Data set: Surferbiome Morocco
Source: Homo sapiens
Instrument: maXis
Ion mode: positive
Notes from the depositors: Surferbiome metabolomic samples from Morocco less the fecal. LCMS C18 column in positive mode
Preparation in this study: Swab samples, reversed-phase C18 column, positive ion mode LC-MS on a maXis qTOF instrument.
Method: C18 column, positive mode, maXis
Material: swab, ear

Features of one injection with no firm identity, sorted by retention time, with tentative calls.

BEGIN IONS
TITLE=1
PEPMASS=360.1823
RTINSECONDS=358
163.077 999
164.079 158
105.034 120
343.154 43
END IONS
[M+NH4]+ of C20H22O5; probably Di(propylene glycol) dibenzoate, CC(COCC(C)OC(=O)c1ccccc1)OC(=O)c1ccccc1 or a near isomer.
Chance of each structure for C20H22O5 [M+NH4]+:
- Di(propylene glycol) dibenzoate, CC(COCC(C)OC(=O)c1ccccc1)OC(=O)c1ccccc1, p=0.31
- 2-(2-benzoyloxypropoxy)propyl benzoate, CC(COC(=O)c1ccccc1)OCC(C)OC(=O)c1ccccc1, p=0.14
- 2-(1-benzoyloxypropan-2-yloxy)propyl benzoate, CC(COC(=O)c1ccccc1)OC(C)COC(=O)c1ccccc1, p=0.06
- 3-(3-benzoyloxypropoxy)propyl benzoate, O=C(OCCCOCCCOC(=O)c1ccccc1)c1ccccc1, p=0.04
- something else, p=0.45
Annotated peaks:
- m/z 105.034 C7H5O+
- m/z 163.077 C10H11O2+
- m/z 343.154 C20H23O5+ (loss of NH3)

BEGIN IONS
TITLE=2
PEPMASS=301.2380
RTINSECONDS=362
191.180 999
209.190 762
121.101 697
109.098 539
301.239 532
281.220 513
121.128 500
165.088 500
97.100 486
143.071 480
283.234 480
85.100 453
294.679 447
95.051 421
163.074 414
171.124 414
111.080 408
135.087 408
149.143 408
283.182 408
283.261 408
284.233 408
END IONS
Ion formula C17H33O4+; adduct and structure open. A better scan would help confirm this. Much of the strong signal is not assigned to this ion.

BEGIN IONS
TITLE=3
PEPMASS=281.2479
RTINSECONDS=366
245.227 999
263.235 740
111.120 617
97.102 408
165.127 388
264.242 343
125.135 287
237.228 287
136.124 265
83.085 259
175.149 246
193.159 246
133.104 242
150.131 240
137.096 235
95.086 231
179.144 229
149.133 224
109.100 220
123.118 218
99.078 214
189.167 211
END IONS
Ion formula C18H33O2+; adduct and structure open.

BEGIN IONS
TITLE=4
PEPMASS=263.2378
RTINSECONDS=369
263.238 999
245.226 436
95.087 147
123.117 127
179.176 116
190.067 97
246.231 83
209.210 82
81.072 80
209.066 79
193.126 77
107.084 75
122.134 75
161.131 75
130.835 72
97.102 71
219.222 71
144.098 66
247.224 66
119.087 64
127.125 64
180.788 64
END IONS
Ion formula probably C18H31O+.

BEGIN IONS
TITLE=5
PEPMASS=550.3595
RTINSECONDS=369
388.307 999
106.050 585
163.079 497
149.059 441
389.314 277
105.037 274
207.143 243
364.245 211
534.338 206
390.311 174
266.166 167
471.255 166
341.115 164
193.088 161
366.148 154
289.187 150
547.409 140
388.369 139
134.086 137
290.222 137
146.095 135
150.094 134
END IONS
Losses from the precursor: C6H10O5 to 388.307. Fragments with one fitting formula: 106.050 C3H8NO3+.

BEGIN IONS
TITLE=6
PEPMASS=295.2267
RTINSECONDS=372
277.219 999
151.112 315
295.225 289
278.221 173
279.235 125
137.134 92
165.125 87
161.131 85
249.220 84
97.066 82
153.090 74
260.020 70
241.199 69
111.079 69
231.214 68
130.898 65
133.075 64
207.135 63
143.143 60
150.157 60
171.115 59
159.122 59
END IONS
Ion formula probably C18H31O3+.
Annotated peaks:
- m/z 97.066 C6H9O+
- m/z 137.134 C10H17+
- m/z 151.112 C10H15O+
- m/z 231.214 C17H27+ (loss of CH2O2 + H2O)
- m/z 241.199 C18H25+ (loss of 3 H2O)
- m/z 277.219 C18H29O2+ (loss of H2O)

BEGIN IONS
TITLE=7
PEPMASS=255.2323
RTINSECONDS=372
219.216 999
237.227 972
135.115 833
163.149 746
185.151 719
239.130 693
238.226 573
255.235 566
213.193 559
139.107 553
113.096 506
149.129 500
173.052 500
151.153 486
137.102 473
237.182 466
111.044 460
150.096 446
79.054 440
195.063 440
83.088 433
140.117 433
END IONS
Ion formula C16H31O2+; adduct and structure open. A better scan would help confirm this. Much of the strong signal is not assigned to this ion.

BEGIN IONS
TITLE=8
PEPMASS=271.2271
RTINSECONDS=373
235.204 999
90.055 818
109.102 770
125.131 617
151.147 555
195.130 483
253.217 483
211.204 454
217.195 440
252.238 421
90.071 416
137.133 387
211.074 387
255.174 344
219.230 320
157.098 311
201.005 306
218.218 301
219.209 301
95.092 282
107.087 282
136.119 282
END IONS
Ion formula probably C16H31O3+.

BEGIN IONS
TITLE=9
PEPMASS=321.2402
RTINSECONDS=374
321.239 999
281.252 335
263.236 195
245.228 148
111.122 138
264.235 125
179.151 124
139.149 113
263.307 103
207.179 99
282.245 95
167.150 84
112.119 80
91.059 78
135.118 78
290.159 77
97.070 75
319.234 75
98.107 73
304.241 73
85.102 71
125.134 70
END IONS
Fragments with one fitting formula: 139.149 C10H19+, 125.134 C9H17+, 85.102 C6H13+.

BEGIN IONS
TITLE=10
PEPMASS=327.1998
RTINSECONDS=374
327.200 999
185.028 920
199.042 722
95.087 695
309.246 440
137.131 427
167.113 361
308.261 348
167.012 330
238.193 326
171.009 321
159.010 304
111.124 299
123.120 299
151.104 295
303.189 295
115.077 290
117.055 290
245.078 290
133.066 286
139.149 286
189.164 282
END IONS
Fragments with one fitting formula: 139.149 C10H19+, 117.055 C5H9O3+, 95.087 C7H11+.

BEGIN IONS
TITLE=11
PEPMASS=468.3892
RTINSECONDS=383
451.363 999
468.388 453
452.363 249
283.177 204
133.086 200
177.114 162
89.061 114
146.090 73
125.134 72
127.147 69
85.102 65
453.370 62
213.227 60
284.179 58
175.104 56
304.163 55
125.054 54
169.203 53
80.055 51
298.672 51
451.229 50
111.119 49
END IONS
Ion formula probably C24H54NO7+. A better scan would help confirm this.
Chance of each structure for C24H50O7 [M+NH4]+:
- Hexaethylene glycol monododecyl ether, CCCCCCCCCCCCOCCOCCOCCOCCOCCOCCO, p=0.43
- something else, p=0.57
Annotated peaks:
- m/z 85.102 C6H13+
- m/z 111.119 C8H15+
- m/z 125.134 C9H17+
- m/z 283.177 C12H27O7+
- m/z 451.363 C24H51O7+ (loss of NH3)
- m/z 468.388 C24H54NO7+ (precursor)

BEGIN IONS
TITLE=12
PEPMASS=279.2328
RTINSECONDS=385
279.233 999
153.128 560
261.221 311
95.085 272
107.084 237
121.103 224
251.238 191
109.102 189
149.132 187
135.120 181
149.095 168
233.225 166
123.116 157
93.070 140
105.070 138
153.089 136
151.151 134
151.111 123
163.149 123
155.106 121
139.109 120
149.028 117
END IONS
Ion formula C18H31O2+; adduct and structure open.

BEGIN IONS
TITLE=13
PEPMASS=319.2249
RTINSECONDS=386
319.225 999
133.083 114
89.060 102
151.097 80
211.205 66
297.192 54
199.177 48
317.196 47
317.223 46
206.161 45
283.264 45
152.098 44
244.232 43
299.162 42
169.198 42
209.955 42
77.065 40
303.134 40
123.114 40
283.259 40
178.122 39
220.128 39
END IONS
Ion formula probably C18H32NaO3+. Another ion of the same compound would help confirm this.

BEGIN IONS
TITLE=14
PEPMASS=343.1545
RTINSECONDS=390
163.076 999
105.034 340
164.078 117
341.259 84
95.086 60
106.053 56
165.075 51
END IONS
[M+H]+ of C20H22O5; best candidate, uncertain: Di(propylene glycol) dibenzoate, CC(COCC(C)OC(=O)c1ccccc1)OC(=O)c1ccccc1. A better scan would help confirm this.
Chance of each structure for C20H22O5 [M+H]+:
- Di(propylene glycol) dibenzoate, CC(COCC(C)OC(=O)c1ccccc1)OC(=O)c1ccccc1, p=0.50
- 2-(2-benzoyloxypropoxy)propyl benzoate, CC(COC(=O)c1ccccc1)OCC(C)OC(=O)c1ccccc1, p=0.06
- 3-(3-benzoyloxypropoxy)propyl benzoate, O=C(OCCCOCCCOC(=O)c1ccccc1)c1ccccc1, p=0.05
- something else, p=0.39
Annotated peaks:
- m/z 95.086 C7H11+
- m/z 105.034 C7H5O+
- m/z 163.076 C10H11O2+

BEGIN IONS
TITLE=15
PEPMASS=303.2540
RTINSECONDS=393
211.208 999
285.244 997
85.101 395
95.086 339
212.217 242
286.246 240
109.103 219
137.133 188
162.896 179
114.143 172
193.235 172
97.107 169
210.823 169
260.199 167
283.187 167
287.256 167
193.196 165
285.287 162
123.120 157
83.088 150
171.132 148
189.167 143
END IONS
Probably MG 14:0, C17H34O4, as [M+H]+.
Annotated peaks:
- m/z 83.088 C6H11+
- m/z 85.101 C6H13+
- m/z 95.086 C7H11+
- m/z 109.103 C8H13+
- m/z 123.120 C9H15+
- m/z 137.133 C10H17+
- m/z 189.167 C14H21+
- m/z 193.196 C14H25+
- m/z 211.208 C14H27O+ (loss of C3H8O3)
- m/z 285.244 C17H33O3+ (loss of H2O)

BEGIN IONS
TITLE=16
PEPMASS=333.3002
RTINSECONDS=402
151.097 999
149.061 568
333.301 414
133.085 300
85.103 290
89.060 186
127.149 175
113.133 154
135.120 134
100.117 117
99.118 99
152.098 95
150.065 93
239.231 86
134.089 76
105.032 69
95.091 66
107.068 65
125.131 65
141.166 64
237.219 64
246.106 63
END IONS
Tentatively 2-[2-(2-tridecoxyethoxy)ethoxy]ethanol, CCCCCCCCCCCCCOCCOCCOCCO or a related isomer (C19H40O4, [M+H]+).
Chance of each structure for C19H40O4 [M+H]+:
- 2-[2-(2-tridecoxyethoxy)ethoxy]ethanol, CCCCCCCCCCCCCOCCOCCOCCO, p=0.41
- something else, p=0.59
Annotated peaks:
- m/z 85.103 C6H13+
- m/z 99.118 C7H15+
- m/z 113.133 C8H17+
- m/z 127.149 C9H19+
- m/z 141.166 C10H21+
- m/z 151.097 C6H15O4+
- m/z 333.301 C19H41O4+ (precursor)

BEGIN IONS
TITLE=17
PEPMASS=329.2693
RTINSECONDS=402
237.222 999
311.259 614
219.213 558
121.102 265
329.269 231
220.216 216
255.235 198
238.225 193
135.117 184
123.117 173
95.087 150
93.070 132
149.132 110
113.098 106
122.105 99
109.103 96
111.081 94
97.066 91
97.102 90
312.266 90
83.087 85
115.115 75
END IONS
Probably MG 16:1, C19H36O4, as [M+H]+.
Annotated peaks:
- m/z 83.087 C6H11+
- m/z 93.070 C7H9+
- m/z 95.087 C7H11+
- m/z 97.066 C6H9O+
- m/z 97.102 C7H13+
- m/z 109.103 C8H13+
- m/z 111.081 C7H11O+
- m/z 113.098 C7H13O+
- m/z 121.102 C9H13+
- m/z 123.117 C9H15+
- m/z 135.117 C10H15+
- m/z 219.213 C16H27+
- m/z 237.222 C16H29O+ (loss of C3H8O3)
- m/z 255.235 C16H31O2+ (loss of C3H6O2)
- m/z 311.259 C19H35O3+ (loss of H2O)
- m/z 329.269 C19H37O4+ (precursor)

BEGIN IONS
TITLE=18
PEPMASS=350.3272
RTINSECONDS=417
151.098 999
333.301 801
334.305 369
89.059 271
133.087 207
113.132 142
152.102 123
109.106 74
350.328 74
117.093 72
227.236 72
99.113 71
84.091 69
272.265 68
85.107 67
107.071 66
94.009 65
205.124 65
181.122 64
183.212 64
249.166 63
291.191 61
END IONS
Tentatively 2-[2-(2-tridecoxyethoxy)ethoxy]ethanol, CCCCCCCCCCCCCOCCOCCOCCO or a related isomer (C19H40O4, [M+NH4]+).
Chance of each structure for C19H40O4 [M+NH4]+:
- 2-[2-(2-tridecoxyethoxy)ethoxy]ethanol, CCCCCCCCCCCCCOCCOCCOCCO, p=0.69
- something else, p=0.31
Annotated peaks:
- m/z 107.071 C4H11O3+
- m/z 113.132 C8H17+
- m/z 117.093 C6H13O2+
- m/z 151.098 C6H15O4+
- m/z 183.212 C13H27+
- m/z 333.301 C19H41O4+ (loss of NH3)
- m/z 350.328 C19H44NO4+ (precursor)

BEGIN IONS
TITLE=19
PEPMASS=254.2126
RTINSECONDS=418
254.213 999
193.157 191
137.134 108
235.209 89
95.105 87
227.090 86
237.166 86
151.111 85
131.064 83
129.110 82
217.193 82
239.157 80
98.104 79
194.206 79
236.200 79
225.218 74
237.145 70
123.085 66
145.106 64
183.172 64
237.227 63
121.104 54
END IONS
Fragments with one fitting formula: 137.134 C10H17+, 121.104 C9H13+.

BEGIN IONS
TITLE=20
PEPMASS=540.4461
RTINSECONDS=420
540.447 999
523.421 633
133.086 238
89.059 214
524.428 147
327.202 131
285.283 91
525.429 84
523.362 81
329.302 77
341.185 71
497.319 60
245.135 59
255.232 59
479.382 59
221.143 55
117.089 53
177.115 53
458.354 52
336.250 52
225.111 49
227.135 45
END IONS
Ion formula probably C29H58N5O4+. The call may need more than this one scan.
Annotated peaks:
- m/z 245.135 C19H17+
- m/z 255.232 C16H31O2+
- m/z 285.283 C18H37O2+
- m/z 523.421 C29H55N4O4+ (loss of NH3)
- m/z 540.447 C29H58N5O4+ (precursor)

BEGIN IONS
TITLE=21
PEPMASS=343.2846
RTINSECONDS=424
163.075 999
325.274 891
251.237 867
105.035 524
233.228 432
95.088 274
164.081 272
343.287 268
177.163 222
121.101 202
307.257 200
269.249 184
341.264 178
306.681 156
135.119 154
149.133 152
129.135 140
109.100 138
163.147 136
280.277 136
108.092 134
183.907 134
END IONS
Ion formula probably C20H39O4+.

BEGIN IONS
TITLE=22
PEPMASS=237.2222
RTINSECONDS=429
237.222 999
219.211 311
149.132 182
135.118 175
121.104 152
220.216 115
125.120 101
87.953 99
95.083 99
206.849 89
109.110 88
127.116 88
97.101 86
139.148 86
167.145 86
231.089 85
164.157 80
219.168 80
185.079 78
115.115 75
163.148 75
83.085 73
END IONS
Ion formula C16H29O+; adduct and structure open.
